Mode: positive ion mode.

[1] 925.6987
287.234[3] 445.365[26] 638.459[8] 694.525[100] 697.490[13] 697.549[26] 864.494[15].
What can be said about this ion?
Ion formula probably C52H98N2O9P+. It comes off at 309 s.

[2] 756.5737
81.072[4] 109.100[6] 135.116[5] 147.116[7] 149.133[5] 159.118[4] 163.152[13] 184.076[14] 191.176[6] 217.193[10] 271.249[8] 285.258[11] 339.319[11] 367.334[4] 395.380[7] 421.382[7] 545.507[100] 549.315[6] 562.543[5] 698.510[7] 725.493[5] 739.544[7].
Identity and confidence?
Ion formula probably C46H78NO7+. This scan alone may not settle the call. It comes off at 306 s.
Annotated peaks: 149.133: C11H17+; 159.118: C12H15+; 184.076: C12H10NO+; 285.258: C21H33+; 421.382: C31H49+; 545.507: C40H65+

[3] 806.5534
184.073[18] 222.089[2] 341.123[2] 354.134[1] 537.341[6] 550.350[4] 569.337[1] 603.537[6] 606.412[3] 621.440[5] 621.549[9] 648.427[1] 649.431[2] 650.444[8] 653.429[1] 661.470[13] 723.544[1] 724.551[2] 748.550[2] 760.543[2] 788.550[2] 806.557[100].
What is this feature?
Ion formula probably C42H81NO11P+. It comes off at 317 s.
Annotated peaks: 184.073: C5H15NO4P+; 222.089: C8H17NO4P+; 341.123: C16H21O8+; 550.350: C27H53NO8P+; 603.537: C39H71O4+; 606.412: C31H61NO8P+; 621.549: C39H73O5+; 648.427: C33H63NO9P+; 650.444: C33H65NO9P+; 724.551: C38H79NO9P+; 748.550: C40H79NO9P+; 806.557: C42H81NO11P+ (precursor)

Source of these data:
Species: Homo sapiens
Study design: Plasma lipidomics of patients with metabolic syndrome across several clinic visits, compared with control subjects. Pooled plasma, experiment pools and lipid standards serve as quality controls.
Material: plasma
Clinical group: control
Data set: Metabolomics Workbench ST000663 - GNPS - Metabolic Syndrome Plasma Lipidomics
